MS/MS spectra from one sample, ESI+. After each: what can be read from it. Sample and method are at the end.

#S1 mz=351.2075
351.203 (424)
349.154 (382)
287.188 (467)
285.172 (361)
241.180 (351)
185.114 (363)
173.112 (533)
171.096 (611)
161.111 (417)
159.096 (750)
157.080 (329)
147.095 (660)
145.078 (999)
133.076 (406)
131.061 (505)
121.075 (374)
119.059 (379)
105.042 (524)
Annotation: Small ions: 131.061 C8H7N2+. Retention time: 205 s.

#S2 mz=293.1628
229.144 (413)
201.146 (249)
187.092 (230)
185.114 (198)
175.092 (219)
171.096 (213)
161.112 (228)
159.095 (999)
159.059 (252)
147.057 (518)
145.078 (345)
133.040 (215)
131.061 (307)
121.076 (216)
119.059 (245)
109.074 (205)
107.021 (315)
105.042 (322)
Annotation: Small ions: 121.076 C7H9N2+. Retention time: 207 s.

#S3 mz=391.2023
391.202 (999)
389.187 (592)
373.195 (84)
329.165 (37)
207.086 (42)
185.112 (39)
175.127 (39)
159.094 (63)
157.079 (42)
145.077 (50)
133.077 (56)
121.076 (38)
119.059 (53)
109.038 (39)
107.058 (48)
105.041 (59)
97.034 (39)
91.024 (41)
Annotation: Tentative composition C24H27N2O3+. Retention time: 207 s.

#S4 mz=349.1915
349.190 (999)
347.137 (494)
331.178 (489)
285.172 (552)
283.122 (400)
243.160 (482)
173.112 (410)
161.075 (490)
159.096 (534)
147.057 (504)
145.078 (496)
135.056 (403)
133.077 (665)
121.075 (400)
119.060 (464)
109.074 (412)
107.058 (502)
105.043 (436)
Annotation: Tentative composition C22H25N2O2+. This ion alone may not settle the call. Some main peaks are unassigned, so the spectrum may be mixed. Retention time: 211 s.

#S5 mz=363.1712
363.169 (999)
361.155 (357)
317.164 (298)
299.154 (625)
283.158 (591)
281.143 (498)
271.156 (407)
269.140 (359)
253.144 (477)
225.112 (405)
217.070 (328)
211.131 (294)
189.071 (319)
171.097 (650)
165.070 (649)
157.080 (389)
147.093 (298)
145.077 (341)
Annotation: Tentative composition C22H23N2O3+. Retention time: 212 s.

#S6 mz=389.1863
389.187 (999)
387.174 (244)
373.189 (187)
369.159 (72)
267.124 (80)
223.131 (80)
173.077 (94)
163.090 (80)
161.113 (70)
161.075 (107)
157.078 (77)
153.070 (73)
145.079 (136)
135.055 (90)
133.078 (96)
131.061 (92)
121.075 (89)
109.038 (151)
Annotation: Tentative composition C24H25N2O3+. This scan alone may not settle the call. Retention time: 212 s.

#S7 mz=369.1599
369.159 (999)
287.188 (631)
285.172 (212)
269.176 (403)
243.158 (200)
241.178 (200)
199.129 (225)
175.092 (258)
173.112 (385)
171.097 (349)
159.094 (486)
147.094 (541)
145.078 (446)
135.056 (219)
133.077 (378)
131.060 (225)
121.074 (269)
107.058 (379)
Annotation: Small ions: 131.060 C8H7N2+. Retention time: 215 s.

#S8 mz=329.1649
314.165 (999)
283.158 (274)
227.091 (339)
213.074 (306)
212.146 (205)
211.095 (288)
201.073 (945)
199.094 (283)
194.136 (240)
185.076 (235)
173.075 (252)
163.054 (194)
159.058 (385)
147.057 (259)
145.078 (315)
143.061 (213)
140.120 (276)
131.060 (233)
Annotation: Unknown. Retention time: 215 s.

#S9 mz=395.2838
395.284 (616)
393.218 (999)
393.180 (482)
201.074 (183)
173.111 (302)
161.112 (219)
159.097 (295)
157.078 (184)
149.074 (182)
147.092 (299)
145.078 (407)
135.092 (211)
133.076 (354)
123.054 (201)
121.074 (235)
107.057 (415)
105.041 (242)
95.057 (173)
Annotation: Unassigned. Retention time: 215 s.

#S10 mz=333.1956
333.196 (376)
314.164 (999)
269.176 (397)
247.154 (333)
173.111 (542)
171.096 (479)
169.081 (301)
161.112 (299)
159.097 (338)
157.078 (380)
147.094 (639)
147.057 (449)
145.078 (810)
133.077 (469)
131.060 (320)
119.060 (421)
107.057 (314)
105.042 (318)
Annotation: Small ions: 131.060 C8H7N2+, 119.060 C7H7N2+. Retention time: 217 s.

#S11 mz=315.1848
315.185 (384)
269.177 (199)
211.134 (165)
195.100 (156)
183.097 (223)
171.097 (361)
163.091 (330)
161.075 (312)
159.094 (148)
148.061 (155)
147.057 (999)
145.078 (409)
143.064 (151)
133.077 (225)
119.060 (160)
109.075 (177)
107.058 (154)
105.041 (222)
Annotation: Small ions: 119.060 C7H7N2+. Retention time: 217 s.

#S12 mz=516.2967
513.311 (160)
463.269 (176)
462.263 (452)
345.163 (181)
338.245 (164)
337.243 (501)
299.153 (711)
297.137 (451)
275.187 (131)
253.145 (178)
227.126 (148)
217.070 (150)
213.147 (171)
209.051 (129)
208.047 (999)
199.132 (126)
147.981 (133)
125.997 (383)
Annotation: Precursor loses 3 H2O to 462.263. Retention time: 220 s.

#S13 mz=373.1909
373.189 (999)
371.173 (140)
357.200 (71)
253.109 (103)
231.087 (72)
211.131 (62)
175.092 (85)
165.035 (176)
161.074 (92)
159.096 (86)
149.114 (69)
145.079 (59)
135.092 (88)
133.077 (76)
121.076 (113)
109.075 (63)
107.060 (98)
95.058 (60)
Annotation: Small ions: 121.076 C7H9N2+, 107.060 C6H7N2+. Retention time: 222 s.

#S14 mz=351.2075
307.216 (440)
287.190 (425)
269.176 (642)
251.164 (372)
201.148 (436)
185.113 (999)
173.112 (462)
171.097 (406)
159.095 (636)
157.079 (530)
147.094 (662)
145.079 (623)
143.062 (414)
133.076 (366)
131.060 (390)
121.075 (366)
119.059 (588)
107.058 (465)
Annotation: Precursor loses CH2O2 + H2O to 287.190. Retention time: 226 s.

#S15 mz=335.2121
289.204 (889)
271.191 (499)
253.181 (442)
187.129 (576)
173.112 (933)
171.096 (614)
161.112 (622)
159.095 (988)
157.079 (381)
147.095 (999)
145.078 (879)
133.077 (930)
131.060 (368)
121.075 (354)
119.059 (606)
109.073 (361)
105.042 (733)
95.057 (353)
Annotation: Small ions: 131.060 C8H7N2+. Retention time: 228 s.

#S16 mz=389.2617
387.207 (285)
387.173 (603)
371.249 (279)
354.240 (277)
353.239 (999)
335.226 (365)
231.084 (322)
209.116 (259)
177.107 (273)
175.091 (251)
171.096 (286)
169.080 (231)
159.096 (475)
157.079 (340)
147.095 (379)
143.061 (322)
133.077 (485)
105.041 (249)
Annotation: Precursor loses 2 H2O to 353.239. Retention time: 232 s.

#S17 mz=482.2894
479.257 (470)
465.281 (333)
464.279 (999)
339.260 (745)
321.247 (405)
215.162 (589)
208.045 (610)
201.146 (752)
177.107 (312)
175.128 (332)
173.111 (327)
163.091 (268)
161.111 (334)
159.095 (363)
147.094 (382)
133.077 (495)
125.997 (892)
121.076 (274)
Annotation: Small ions: 121.076 C7H9N2+. Retention time: 233 s.

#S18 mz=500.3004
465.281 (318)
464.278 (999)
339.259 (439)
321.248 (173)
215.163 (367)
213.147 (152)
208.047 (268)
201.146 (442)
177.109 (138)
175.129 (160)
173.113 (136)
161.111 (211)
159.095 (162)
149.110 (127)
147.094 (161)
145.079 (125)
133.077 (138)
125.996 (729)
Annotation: Precursor loses 2 H2O to 464.278. Retention time: 234 s.

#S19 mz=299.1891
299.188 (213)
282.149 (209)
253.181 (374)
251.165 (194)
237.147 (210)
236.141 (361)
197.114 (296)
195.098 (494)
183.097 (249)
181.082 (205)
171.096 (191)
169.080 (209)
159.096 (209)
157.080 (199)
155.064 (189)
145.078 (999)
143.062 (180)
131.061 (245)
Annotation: No confident match or formula. Retention time: 237 s.

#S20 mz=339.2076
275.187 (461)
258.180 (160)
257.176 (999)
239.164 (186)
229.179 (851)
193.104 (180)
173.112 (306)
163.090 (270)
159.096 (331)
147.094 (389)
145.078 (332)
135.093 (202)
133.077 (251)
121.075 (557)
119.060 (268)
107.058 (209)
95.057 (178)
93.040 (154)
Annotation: Unknown. Retention time: 241 s.

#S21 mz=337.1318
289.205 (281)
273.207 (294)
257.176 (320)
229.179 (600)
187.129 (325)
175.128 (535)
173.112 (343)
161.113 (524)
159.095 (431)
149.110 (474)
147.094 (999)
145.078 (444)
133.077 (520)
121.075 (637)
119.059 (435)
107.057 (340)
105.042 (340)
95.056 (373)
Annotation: Not annotated. Retention time: 243 s.

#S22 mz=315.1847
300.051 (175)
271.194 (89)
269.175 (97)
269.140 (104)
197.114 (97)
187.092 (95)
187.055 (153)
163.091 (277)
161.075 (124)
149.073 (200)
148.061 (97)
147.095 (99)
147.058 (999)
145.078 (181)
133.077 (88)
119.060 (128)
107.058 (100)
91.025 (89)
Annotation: Small ions: 119.060 C7H7N2+. Retention time: 250 s.

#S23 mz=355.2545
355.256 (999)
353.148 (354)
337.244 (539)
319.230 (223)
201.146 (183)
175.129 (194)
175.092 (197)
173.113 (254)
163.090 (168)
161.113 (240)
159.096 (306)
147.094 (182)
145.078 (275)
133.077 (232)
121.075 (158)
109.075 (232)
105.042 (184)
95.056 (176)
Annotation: Precursor loses H2O to 337.244. Retention time: 253 s.

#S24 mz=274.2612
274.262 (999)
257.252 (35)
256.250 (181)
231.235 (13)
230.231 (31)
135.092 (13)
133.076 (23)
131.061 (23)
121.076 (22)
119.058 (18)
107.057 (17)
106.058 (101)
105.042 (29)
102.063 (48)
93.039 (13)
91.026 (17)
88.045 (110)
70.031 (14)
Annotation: Precursor loses H2O to 256.250. Retention time: 254 s.

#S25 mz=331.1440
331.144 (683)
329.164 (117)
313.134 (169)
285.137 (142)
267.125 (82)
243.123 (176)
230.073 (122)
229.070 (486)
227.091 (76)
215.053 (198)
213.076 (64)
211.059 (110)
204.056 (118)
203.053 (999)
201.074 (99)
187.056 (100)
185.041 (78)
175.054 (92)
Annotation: Precursor loses H2O to 313.134, CH2O2 to 285.137. Retention time: 256 s.

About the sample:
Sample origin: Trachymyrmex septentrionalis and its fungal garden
Instrument: impact HD
Latitude and longitude as deposited: 39.78 N, 74.63 W
Material: fungus garden
Extract: dichloromethane:methanol 2:1
Dataset: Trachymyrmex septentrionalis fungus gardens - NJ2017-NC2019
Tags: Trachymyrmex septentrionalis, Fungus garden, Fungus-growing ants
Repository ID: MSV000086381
